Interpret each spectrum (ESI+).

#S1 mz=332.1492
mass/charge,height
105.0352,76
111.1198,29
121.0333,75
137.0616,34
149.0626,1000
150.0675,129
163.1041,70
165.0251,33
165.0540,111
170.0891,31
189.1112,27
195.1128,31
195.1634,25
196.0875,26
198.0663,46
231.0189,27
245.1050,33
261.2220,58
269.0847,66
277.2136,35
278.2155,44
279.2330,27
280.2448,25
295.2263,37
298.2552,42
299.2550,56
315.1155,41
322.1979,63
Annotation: Composition C18H22NO5+; not identified further. A better scan would help confirm this. Much of the strong signal is not assigned to this ion. RT = 4.7 min

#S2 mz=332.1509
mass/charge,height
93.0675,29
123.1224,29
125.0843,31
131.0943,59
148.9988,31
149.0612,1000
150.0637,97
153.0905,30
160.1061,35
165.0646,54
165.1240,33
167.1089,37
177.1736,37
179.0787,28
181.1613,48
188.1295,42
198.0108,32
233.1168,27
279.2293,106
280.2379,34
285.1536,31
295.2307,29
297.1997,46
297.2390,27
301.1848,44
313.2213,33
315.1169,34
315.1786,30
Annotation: Likely formula C18H18O5 ([M+NH4]+, ion C18H22NO5+). A better scan would help confirm this. Estimated probability 0.71. RT = 4.8 min.
Chance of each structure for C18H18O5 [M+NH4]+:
  Diethylene glycol dibenzoate, O=C(OCCOCCOC(=O)c1ccccc1)c1ccccc1 0.32
  not listed 0.68
Peaks:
  149.0612: C9H9O2+ loss of C9H13NO3

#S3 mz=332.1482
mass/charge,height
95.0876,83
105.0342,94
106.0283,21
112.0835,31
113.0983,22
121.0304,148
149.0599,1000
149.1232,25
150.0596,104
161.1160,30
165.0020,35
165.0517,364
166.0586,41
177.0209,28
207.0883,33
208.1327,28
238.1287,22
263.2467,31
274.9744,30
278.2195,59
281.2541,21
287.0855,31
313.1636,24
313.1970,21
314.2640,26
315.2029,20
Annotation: Tentative composition C18H22NO5+. A better scan would help confirm this. Estimated probability 0.84. RT = 4.6 min.
Peaks:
  105.0342: C7H5O+
  149.0599: C9H9O2+ loss of C9H13NO3

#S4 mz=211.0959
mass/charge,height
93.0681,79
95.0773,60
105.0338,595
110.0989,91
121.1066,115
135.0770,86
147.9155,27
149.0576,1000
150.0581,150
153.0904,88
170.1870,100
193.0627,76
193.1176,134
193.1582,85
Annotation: Composition C11H15O4+; not identified further. A better scan would help confirm this. Much of the strong signal is not assigned to this ion. RT = 4.6 min

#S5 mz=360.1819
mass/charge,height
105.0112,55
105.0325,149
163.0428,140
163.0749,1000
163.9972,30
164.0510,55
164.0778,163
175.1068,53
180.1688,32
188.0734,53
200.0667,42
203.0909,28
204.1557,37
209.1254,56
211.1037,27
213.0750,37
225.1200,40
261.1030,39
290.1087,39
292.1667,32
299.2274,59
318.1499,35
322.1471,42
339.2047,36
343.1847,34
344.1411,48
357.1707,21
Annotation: Tentative composition C20H26NO5+. A better scan would help confirm this. Estimated probability 0.90. RT = 4.7 min.
Chance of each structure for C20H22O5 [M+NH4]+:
  Di(propylene glycol) dibenzoate, CC(COCC(C)OC(=O)c1ccccc1)OC(=O)c1ccccc1 0.30
  3-(2-benzoyloxypropoxy)propyl benzoate, CC(COCCCOC(=O)c1ccccc1)OC(=O)c1ccccc1 0.04
  not listed 0.66
Peaks:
  105.0325: C7H5O+
  163.0749: C10H11O2+ loss of C10H15NO3

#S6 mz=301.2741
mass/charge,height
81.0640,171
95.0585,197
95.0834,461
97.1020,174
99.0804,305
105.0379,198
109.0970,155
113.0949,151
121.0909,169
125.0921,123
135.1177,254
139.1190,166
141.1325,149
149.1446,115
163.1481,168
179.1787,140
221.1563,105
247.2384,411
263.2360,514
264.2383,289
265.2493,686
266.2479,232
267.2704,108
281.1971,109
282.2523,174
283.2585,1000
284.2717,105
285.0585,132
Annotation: Composition C18H37O3+; not identified further. A better scan would help confirm this. Much of the strong signal is not assigned to this ion. RT = 4.8 min

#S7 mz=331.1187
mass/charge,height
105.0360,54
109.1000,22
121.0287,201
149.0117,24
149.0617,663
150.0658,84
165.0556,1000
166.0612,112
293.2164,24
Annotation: Likely formula C18H18O6 ([M+H]+, ion C18H19O6+). A better scan would help confirm this. Estimated probability 0.71. RT = 4.6 min.
Peaks:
  121.0287: C7H5O2+
  165.0556: C9H9O3+ loss of C9H10O3

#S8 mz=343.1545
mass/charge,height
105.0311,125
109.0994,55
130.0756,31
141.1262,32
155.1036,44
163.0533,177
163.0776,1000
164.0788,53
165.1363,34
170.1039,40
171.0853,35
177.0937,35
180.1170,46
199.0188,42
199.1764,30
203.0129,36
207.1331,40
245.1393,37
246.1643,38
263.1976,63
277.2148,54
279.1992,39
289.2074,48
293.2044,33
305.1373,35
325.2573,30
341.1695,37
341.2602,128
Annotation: Tentative composition C20H23O5+. Much of the strong signal is not assigned to this ion. RT = 4.7 min

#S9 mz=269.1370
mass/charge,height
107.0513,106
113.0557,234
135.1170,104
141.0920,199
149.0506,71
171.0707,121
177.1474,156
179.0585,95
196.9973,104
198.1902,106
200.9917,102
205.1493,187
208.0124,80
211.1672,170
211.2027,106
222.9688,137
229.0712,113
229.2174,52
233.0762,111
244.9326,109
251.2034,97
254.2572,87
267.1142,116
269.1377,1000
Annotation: Composition C12H22NaO5+; not identified further. This ion alone may not settle the call. RT = 4.8 min

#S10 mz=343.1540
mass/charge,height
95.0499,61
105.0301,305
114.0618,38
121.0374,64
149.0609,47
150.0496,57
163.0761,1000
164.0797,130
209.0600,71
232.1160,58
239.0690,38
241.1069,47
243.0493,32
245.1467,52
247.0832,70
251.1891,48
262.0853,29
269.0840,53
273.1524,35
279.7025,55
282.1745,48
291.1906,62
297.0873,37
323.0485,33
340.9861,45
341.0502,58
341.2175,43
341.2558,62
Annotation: [M+H]+ of C20H22O5; best candidate, uncertain: Di(propylene glycol) dibenzoate, CC(COCC(C)OC(=O)c1ccccc1)OC(=O)c1ccccc1. Likely class: Benzene and substituted derivatives. Estimated probability 0.54. RT = 4.7 min.
Chance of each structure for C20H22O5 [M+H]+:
  Di(propylene glycol) dibenzoate, CC(COCC(C)OC(=O)c1ccccc1)OC(=O)c1ccccc1 0.54
  3-(3-benzoyloxypropoxy)propyl benzoate, O=C(OCCCOCCCOC(=O)c1ccccc1)c1ccccc1 0.08
  2-(2-benzoyloxypropoxy)propyl benzoate, CC(COC(=O)c1ccccc1)OCC(C)OC(=O)c1ccccc1 0.07
  not listed 0.31
Peaks:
  95.0499: C6H7O+
  149.0609: C9H9O2+ loss of C11H14O3
  163.0761: C10H11O2+ loss of C10H12O3
  209.0600: C14H9O2+ loss of C6H14O3
  241.1069: C12H17O5+ loss of C8H6
  269.0840: C16H13O4+ loss of C4H10O

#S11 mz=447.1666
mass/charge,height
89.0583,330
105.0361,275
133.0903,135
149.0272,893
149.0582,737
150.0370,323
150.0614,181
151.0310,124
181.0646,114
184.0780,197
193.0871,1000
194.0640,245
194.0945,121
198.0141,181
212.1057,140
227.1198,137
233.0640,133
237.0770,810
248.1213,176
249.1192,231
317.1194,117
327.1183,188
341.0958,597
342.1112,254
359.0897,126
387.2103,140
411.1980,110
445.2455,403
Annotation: Composition C23H27O9+; not identified further. A better scan would help confirm this. RT = 4.6 min

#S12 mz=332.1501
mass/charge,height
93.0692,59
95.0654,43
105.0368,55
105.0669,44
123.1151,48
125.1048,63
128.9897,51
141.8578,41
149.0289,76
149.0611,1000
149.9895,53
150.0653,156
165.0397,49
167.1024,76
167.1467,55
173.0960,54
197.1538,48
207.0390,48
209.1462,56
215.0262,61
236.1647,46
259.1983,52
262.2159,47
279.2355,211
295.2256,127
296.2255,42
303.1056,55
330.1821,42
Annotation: Composition C18H22NO5+; not identified further. A better scan would help confirm this. Estimated probability 0.96. RT = 4.8 min.
Chance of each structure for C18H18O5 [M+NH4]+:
  Diethylene glycol dibenzoate, O=C(OCCOCCOC(=O)c1ccccc1)c1ccccc1 0.30
  not listed 0.70
Peaks:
  93.0692: C7H9+
  149.0611: C9H9O2+ loss of C9H13NO3
  173.0960: C12H13O+ loss of C6H9NO4

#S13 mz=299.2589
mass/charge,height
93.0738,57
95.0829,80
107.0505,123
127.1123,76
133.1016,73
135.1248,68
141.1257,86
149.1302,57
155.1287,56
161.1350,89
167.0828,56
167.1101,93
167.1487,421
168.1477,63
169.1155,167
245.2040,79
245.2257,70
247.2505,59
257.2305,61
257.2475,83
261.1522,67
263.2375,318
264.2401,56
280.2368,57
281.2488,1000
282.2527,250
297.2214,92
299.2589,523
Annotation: Tentative composition C18H35O3+. Estimated probability 0.85. RT = 4.6 min.
Chance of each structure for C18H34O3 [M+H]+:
  10-Oxooctadecanoic acid, CCCCCCCCC(=O)CCCCCCCCC(=O)O 0.09
  12-Oxooctadecanoic acid, CCCCCCC(=O)CCCCCCCCCCC(=O)O 0.06
  9-Oxooctadecanoic acid, CCCCCCCCCC(=O)CCCCCCCC(=O)O 0.04
  not listed 0.81
Peaks:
  107.0505: C7H7O+ loss of C11H28O2
  127.1123: C8H15O+ loss of C10H20O2
  133.1016: C10H13+ loss of C8H22O3
  141.1257: C9H17O+ loss of C9H18O2
  245.2257: C18H29+ loss of 3 H2O
  257.2475: C16H33O2+ loss of C2H2O
  263.2375: C18H31O+ loss of 2 H2O
  281.2488: C18H33O2+ loss of H2O
  299.2589: precursor

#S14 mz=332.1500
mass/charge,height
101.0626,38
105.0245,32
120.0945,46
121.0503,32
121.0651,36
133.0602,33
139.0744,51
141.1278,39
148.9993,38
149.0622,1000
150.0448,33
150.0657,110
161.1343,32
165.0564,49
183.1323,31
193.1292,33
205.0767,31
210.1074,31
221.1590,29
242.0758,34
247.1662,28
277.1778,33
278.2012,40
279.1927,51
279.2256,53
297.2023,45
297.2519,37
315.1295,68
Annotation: Tentative composition C18H22NO5+. Much of the strong signal is not assigned to this ion. RT = 4.7 min

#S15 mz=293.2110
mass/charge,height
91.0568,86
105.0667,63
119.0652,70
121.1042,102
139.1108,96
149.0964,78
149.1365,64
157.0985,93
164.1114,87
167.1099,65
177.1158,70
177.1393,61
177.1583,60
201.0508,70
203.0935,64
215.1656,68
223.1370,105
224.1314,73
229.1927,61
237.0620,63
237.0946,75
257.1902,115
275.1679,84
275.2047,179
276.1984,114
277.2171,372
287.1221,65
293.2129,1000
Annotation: Tentative composition C18H29O3+. RT = 4.8 min

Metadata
Source: Homo sapiens
Instrument: maXis
Study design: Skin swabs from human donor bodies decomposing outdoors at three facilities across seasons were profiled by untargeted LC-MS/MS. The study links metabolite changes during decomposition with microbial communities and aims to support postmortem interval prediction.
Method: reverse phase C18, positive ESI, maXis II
Treatment: decomposition of donor body outdoors
Extract: 80% methanol
Material: skin swab
Clinical group: deceased
Data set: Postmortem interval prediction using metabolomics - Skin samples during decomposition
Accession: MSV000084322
